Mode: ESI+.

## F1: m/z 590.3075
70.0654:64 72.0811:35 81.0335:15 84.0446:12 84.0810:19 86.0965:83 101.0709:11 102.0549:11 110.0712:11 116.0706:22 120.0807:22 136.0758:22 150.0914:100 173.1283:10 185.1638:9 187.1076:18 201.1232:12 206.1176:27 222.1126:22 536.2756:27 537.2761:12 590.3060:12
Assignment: Mass differences fit 3 H2O to 536.2756. Low-mass fragments fit 150.0914 C9H12NO+, 136.0758 C8H10NO+, 120.0807 C8H10N+, 116.0706 C5H10NO2+, 110.0712 C5H8N3+, 102.0549 C4H8NO2+, 101.0709 C4H9N2O+, 86.0965 C5H12N+, 84.0810 C5H10N+, 84.0446 C4H6NO+, 81.0335 C5H5O+, 72.0811 C4H10N+, 70.0654 C4H8N+. Commonly read as 136.0758 (tyrosine immonium), 120.0807 (phenylalanine immonium), 86.0965 (leucine or isoleucine immonium), though other structures fit. Ranked ion formulas (unconfirmed): C30H44N3O9+ 0.10. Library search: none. It comes off at 2.1 min.

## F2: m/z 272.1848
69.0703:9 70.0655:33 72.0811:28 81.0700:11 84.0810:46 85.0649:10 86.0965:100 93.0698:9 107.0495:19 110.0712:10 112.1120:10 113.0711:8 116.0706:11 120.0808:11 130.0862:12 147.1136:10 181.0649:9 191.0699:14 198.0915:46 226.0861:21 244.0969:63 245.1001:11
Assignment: Best ion formula, uncertain: C14H26NO4+. It comes off at 2.1 min.
Assigned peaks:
  m/z 130.0862 C6H12NO2+
  m/z 120.0808 C8H10N+
  m/z 116.0706 C5H10NO2+
  m/z 112.1120 C7H14N+
  m/z 107.0495 C7H7O+
  m/z 93.0698 C7H9+
  m/z 86.0965 C5H12N+
  m/z 85.0649 C5H9O+
  m/z 84.0810 C5H10N+
  m/z 81.0700 C6H9+
  m/z 72.0811 C4H10N+
  m/z 70.0655 C4H8N+
  m/z 69.0703 C5H9+

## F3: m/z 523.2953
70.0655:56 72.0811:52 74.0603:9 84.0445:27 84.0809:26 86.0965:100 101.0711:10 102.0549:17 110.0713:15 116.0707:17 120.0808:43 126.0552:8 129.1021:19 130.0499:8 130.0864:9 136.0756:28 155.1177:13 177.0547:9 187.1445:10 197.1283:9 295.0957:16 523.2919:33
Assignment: Low-mass fragments fit 130.0864 C6H12NO2+, 130.0499 C5H8NO3+, 126.0552 C6H8NO2+, 120.0808 C8H10N+, 116.0707 C5H10NO2+, 110.0713 C5H8N3+, 102.0549 C4H8NO2+, 101.0711 C4H9N2O+, 86.0965 C5H12N+, 84.0809 C5H10N+, 84.0445 C4H6NO+, 74.0603 C3H8NO+, 72.0811 C4H10N+, 70.0655 C4H8N+. Commonly read as 120.0808 (phenylalanine immonium), 86.0965 (leucine or isoleucine immonium), 84.0809 (lysine or pipecolate immonium), though other structures fit. No confident formula. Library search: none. It comes off at 2.2 min.

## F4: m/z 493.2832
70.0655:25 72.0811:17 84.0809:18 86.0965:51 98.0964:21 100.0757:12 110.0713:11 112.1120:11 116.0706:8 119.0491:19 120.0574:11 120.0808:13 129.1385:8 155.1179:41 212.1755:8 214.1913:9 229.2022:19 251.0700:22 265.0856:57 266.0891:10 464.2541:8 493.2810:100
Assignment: Best ion formula, uncertain: C28H37N4O4+. It comes off at 2.2 min.
Structure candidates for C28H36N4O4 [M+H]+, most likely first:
  O=C1C2c3cc(ccc3OC2c2ccc(O)cc2)C2CC(O)=NCCCN1CCCCNCCCN2, p=21%
  none of these, p=79%
Assigned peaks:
  m/z 493.2810 precursor
  m/z 464.2541 C27H34N3O4+ (CH3N lost)
  m/z 265.0856 C17H13O3+
  m/z 251.0700 C16H11O3+
  m/z 229.2022 C11H25N4O+
  m/z 214.1913 C11H24N3O+
  m/z 212.1755 C11H22N3O+
  m/z 155.1179 C8H15N2O+
  m/z 129.1385 C7H17N2+
  m/z 120.0808 C8H10N+
  m/z 120.0574 C8H8O+•
  m/z 119.0491 C8H7O+
  m/z 116.0706 C5H10NO2+
  m/z 112.1120 C7H14N+
  m/z 110.0713 C5H8N3+
  m/z 100.0757 C5H10NO+
  m/z 98.0964 C6H12N+
  m/z 86.0965 C5H12N+
  m/z 84.0809 C5H10N+
  m/z 72.0811 C4H10N+
  m/z 70.0655 C4H8N+

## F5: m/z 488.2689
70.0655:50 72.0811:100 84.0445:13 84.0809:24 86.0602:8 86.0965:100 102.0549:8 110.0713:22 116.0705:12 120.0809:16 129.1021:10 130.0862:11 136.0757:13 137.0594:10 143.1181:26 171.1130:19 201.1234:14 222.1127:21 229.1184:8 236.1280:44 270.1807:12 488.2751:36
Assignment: Best ion formula, uncertain: C21H38N5O8+. This scan alone may not settle the call. It comes off at 2.2 min.
Assigned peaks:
  m/z 488.2751 precursor
  m/z 270.1807 C13H24N3O3+
  m/z 236.1280 C13H18NO3+
  m/z 229.1184 C10H17N2O4+
  m/z 222.1127 C12H16NO3+
  m/z 201.1234 C9H17N2O3+
  m/z 171.1130 C8H15N2O2+
  m/z 143.1181 C7H15N2O+
  m/z 137.0594 C8H9O2+
  m/z 136.0757 C8H10NO+
  m/z 130.0862 C6H12NO2+
  m/z 129.1021 C6H13N2O+
  m/z 120.0809 C8H10N+
  m/z 116.0705 C5H10NO2+
  m/z 110.0713 C5H8N3+
  m/z 102.0549 C4H8NO2+
  m/z 86.0965 C5H12N+
  m/z 86.0602 C4H8NO+
  m/z 84.0809 C5H10N+
  m/z 84.0445 C4H6NO+
  m/z 72.0811 C4H10N+
  m/z 70.0655 C4H8N+

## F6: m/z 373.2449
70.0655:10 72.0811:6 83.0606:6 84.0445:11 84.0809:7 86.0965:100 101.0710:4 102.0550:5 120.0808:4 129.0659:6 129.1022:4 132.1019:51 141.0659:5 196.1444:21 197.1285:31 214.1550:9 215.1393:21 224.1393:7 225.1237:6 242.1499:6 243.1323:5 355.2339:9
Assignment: [M+H]+ of C17H32N4O5; a weak lead is Gln-Leu-Ile, CCC(C)C(NC(=O)C(CC(C)C)NC(=O)C(N)CCC(N)=O)C(=O)O or something close to it. Likely class: Carboxylic acids and derivatives. It comes off at 2.2 min.
Assigned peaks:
  m/z 355.2339 C17H31N4O4+ (H2O lost)
  m/z 242.1499 C11H20N3O3+
  m/z 225.1237 C11H17N2O3+
  m/z 224.1393 C11H18N3O2+
  m/z 215.1393 C10H19N2O3+
  m/z 214.1550 C10H20N3O2+
  m/z 197.1285 C10H17N2O2+
  m/z 196.1444 C10H18N3O+
  m/z 141.0659 C6H9N2O2+
  m/z 132.1019 C6H14NO2+
  m/z 129.1022 C6H13N2O+
  m/z 129.0659 C5H9N2O2+
  m/z 120.0808 C8H10N+
  m/z 102.0550 C4H8NO2+
  m/z 101.0710 C4H9N2O+
  m/z 86.0965 C5H12N+
  m/z 84.0809 C5H10N+
  m/z 84.0445 C4H6NO+
  m/z 83.0606 C4H7N2+
  m/z 72.0811 C4H10N+
  m/z 70.0655 C4H8N+

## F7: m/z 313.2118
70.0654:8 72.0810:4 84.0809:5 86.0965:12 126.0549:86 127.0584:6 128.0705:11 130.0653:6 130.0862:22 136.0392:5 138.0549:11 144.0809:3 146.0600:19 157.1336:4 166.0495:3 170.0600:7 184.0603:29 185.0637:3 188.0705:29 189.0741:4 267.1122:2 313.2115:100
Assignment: Best ion formula, uncertain: C16H29N2O4+. This ion alone may not settle the call. It comes off at 2.2 min.
Assigned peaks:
  m/z 313.2115 precursor
  m/z 184.0603 C8H10NO4+
  m/z 170.0600 C11H8NO+
  m/z 157.1336 C8H17N2O+
  m/z 146.0600 C9H8NO+
  m/z 138.0549 C7H8NO2+
  m/z 136.0392 C7H6NO2+
  m/z 130.0862 C6H12NO2+
  m/z 130.0653 C9H8N+
  m/z 128.0705 C6H10NO2+
  m/z 126.0549 C6H8NO2+
  m/z 86.0965 C5H12N+
  m/z 84.0809 C5H10N+
  m/z 72.0810 C4H10N+
  m/z 70.0654 C4H8N+

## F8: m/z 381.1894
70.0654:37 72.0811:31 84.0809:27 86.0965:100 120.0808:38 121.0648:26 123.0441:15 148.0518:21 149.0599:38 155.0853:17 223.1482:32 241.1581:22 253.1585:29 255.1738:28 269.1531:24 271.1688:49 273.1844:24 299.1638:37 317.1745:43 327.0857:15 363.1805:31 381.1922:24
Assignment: Mass differences fit H2O to 363.1805, CH2O2 + H2O to 317.1745. Low-mass fragments fit 155.0853 C12H11+, 123.0441 C7H7O2+, 121.0648 C8H9O+, 120.0808 C8H10N+, 86.0965 C5H12N+, 84.0809 C5H10N+, 72.0811 C4H10N+, 70.0654 C4H8N+. Commonly read as 120.0808 (phenylalanine immonium), 86.0965 (leucine or isoleucine immonium), 84.0809 (lysine or pipecolate immonium), though other structures fit. No confident formula. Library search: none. It comes off at 2.2 min.

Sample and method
Species: Mus musculus
Instrument: Q Exactive
Preparation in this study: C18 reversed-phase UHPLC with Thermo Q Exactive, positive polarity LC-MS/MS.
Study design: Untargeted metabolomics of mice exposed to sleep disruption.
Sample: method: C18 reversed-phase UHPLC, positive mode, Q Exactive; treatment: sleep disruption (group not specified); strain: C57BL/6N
Dataset: ONR MouseStudy
